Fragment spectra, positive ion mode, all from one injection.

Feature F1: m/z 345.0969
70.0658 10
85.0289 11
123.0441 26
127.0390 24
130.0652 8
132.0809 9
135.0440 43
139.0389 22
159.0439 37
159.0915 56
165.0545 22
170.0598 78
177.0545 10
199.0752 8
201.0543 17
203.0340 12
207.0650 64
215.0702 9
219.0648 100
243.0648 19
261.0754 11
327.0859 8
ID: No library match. No confident formula. Low-mass fragments fit 132.0809 C9H10N+, 130.0652 C9H8N+, 127.0390 C6H7O3+, 123.0441 C7H7O2+, 85.0289 C4H5O2+, 70.0658 C4H8N+. It comes off at 99 s.

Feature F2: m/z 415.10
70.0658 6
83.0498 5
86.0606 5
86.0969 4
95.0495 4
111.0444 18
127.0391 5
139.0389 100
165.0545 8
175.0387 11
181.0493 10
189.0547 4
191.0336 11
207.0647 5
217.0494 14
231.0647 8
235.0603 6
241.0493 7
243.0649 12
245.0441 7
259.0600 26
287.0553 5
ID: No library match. No confident formula. Low-mass fragments fit 127.0391 C6H7O3+, 111.0444 C6H7O2+, 70.0658 C4H8N+. It comes off at 100 s.

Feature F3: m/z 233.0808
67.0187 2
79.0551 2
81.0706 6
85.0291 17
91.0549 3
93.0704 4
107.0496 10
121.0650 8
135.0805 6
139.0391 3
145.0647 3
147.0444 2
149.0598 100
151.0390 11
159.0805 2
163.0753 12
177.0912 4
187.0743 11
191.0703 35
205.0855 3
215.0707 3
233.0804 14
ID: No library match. No confident formula. Low-mass fragments fit 135.0805 C9H11O+, 121.0650 C8H9O+, 107.0496 C7H7O+, 85.0291 C4H5O2+, 81.0706 C6H9+. It comes off at 101 s.

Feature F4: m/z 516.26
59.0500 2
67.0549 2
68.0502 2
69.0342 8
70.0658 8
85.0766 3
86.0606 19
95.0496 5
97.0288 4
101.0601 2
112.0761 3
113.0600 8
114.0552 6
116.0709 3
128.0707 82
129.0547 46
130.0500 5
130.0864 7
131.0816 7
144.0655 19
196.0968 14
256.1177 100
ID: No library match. No confident formula. Low-mass fragments fit 131.0816 C5H11N2O2+, 130.0864 C6H12NO2+, 129.0547 C6H9O3+, 128.0707 C6H10NO2+, 113.0600 C6H9O2+, 86.0606 C4H8NO+, 70.0658 C4H8N+, 69.0342 C4H5O+. It comes off at 103 s.

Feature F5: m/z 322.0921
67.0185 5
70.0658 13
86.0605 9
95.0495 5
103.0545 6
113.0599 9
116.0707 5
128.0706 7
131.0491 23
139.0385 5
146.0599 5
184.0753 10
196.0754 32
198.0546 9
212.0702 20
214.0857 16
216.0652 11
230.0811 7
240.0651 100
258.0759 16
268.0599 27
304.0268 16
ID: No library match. No confident formula. Low-mass fragments fit 128.0706 C6H10NO2+, 113.0599 C6H9O2+, 103.0545 C8H7+, 86.0605 C4H8NO+, 70.0658 C4H8N+. It comes off at 104 s.

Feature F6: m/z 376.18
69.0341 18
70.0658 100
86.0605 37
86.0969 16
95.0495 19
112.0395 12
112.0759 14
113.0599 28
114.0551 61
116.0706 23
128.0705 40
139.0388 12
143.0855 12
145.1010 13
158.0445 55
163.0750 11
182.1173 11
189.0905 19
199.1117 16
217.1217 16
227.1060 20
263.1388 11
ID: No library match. No confident formula. Low-mass fragments fit 116.0706 C5H10NO2+, 114.0551 C5H8NO2+, 113.0599 C6H9O2+, 95.0495 C6H7O+, 86.0969 C5H12N+, 86.0605 C4H8NO+, 70.0658 C4H8N+, 69.0341 C4H5O+. It comes off at 104 s.

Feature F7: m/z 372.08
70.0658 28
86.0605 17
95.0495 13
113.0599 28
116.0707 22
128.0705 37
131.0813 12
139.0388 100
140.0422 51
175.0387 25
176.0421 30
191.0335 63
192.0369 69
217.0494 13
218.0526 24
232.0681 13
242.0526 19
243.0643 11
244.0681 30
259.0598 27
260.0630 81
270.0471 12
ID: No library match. No confident formula. Low-mass fragments fit 116.0707 C5H10NO2+, 113.0599 C6H9O2+, 95.0495 C6H7O+, 86.0605 C4H8NO+, 70.0658 C4H8N+. It comes off at 105 s.

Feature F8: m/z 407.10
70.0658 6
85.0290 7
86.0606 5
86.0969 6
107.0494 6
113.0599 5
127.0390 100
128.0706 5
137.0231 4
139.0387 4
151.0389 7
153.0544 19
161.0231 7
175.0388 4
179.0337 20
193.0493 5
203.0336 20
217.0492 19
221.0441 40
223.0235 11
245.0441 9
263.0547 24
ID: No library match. No confident formula. Low-mass fragments fit 127.0390 C6H7O3+, 107.0494 C7H7O+, 86.0969 C5H12N+, 85.0290 C4H5O2+, 70.0658 C4H8N+. It comes off at 107 s.

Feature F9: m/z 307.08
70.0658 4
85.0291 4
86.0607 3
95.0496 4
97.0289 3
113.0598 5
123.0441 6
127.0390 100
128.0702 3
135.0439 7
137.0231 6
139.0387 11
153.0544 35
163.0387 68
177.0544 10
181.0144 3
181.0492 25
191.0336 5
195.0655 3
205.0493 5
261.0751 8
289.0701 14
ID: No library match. No confident formula. Low-mass fragments fit 127.0390 C6H7O3+, 123.0441 C7H7O2+, 113.0598 C6H9O2+. It comes off at 107 s.

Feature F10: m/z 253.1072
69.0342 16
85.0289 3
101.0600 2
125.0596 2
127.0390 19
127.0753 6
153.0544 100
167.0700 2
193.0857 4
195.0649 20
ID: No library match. No confident formula. Low-mass fragments fit 127.0390 C6H7O3+, 69.0342 C4H5O+. It comes off at 109 s.

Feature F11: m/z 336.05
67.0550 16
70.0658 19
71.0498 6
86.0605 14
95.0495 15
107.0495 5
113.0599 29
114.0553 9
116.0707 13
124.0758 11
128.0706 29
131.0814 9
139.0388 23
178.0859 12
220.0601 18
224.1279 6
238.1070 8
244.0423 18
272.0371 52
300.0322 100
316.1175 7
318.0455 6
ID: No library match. No confident formula. Low-mass fragments fit 128.0706 C6H10NO2+, 124.0758 C7H10NO+, 116.0707 C5H10NO2+, 113.0599 C6H9O2+, 95.0495 C6H7O+, 86.0605 C4H8NO+, 70.0658 C4H8N+, 67.0550 C5H7+. It comes off at 111 s.

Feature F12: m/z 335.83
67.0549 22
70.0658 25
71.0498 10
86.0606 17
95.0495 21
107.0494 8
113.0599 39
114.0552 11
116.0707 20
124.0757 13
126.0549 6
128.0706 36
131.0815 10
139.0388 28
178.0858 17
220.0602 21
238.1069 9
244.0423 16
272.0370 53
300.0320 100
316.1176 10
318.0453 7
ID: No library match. No confident formula. Low-mass fragments fit 116.0707 C5H10NO2+, 114.0552 C5H8NO2+, 113.0599 C6H9O2+, 95.0495 C6H7O+, 86.0606 C4H8NO+, 71.0498 C4H7O+, 70.0658 C4H8N+, 67.0549 C5H7+. It comes off at 112 s.

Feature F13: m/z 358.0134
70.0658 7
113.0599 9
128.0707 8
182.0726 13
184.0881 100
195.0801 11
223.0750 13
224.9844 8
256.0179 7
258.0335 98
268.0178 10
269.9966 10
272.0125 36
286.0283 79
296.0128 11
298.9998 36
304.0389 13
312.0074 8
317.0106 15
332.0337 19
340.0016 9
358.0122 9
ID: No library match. No confident formula. Low-mass fragments fit 128.0707 C6H10NO2+, 113.0599 C6H9O2+, 70.0658 C4H8N+. It comes off at 114 s.

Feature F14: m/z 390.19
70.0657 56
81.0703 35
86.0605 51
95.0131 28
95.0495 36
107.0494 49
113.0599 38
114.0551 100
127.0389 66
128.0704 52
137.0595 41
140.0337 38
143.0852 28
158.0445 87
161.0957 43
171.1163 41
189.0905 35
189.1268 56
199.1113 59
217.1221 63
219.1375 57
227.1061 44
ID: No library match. No confident formula. Low-mass fragments fit 114.0551 C5H8NO2+, 113.0599 C6H9O2+, 107.0494 C7H7O+, 95.0495 C6H7O+, 95.0131 C5H3O2+, 86.0605 C4H8NO+, 81.0703 C6H9+, 70.0657 C4H8N+. It comes off at 116 s.

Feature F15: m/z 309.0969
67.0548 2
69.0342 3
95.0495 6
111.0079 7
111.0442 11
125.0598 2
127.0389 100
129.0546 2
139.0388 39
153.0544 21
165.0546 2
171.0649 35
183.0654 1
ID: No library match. No confident formula. Low-mass fragments fit 111.0442 C6H7O2+, 111.0079 C5H3O3+, 95.0495 C6H7O+. It comes off at 116 s.

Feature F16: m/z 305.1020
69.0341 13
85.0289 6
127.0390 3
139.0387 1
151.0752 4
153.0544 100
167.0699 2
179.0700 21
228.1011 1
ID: The ion at 153.0544 would be the monomer if this is a proton-bound dimer. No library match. No confident formula. Low-mass fragments fit 85.0289 C4H5O2+, 69.0341 C4H5O+. It comes off at 117 s.

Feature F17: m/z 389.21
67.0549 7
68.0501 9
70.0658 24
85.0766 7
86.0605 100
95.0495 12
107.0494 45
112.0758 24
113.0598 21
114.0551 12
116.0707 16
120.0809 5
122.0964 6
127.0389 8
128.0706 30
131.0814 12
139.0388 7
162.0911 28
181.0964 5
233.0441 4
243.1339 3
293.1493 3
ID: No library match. No confident formula. Low-mass fragments fit 116.0707 C5H10NO2+, 114.0551 C5H8NO2+, 113.0598 C6H9O2+, 112.0758 C6H10NO+, 107.0494 C7H7O+, 95.0495 C6H7O+, 86.0605 C4H8NO+, 70.0658 C4H8N+. It comes off at 117 s.

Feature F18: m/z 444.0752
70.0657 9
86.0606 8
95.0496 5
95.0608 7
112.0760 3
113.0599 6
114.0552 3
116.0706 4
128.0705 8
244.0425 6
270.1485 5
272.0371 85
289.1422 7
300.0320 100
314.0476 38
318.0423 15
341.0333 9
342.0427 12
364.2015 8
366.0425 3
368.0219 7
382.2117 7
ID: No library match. No confident formula. Low-mass fragments fit 113.0599 C6H9O2+, 95.0608 C5H7N2+, 95.0496 C6H7O+, 86.0606 C4H8NO+, 70.0657 C4H8N+. It comes off at 118 s.

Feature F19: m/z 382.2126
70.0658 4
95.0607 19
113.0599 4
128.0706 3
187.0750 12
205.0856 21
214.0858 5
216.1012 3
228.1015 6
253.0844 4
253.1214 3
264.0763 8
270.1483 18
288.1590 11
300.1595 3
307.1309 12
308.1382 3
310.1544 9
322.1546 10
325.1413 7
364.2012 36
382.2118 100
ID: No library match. No confident formula. Low-mass fragments fit 113.0599 C6H9O2+, 95.0607 C5H7N2+, 70.0658 C4H8N+. It comes off at 119 s.

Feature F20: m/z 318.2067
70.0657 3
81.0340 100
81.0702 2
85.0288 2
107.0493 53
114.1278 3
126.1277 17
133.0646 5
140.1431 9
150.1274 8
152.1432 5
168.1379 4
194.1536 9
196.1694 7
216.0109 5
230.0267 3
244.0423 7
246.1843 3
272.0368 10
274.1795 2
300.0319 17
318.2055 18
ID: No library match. No confident formula. Low-mass fragments fit 107.0493 C7H7O+, 81.0340 C5H5O+. It comes off at 121 s.

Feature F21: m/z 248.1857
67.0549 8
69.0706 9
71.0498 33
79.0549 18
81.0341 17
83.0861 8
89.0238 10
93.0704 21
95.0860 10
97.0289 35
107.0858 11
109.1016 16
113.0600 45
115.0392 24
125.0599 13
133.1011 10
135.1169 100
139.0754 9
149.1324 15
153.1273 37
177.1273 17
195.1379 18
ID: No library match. No confident formula. Low-mass fragments fit 89.0238 C3H5O3+, 83.0861 C6H11+, 71.0498 C4H7O+, 69.0706 C5H9+. It comes off at 123 s.

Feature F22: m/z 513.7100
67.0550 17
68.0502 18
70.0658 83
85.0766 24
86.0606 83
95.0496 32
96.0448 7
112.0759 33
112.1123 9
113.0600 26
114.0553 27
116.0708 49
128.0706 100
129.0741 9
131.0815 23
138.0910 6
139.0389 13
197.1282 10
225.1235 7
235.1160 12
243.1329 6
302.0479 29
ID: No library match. No confident formula. Low-mass fragments fit 128.0706 C6H10NO2+, 116.0708 C5H10NO2+, 114.0553 C5H8NO2+, 113.0600 C6H9O2+, 112.0759 C6H10NO+, 95.0496 C6H7O+, 86.0606 C4H8NO+, 70.0658 C4H8N+. It comes off at 124 s.

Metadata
Sample origin: Penicillium sp.
Acquired on: Q-Exactive Plus
Preparation in this study: Q-Exactive Plus, data-dependent MS2, positive mode.
Run details: method: Q-Exactive Plus, ddMS2, positive mode; medium: potato dextrose broth, SPE-depleted
Project: Penicillium sp SPE DepletedMedia
Tags: Penicillium
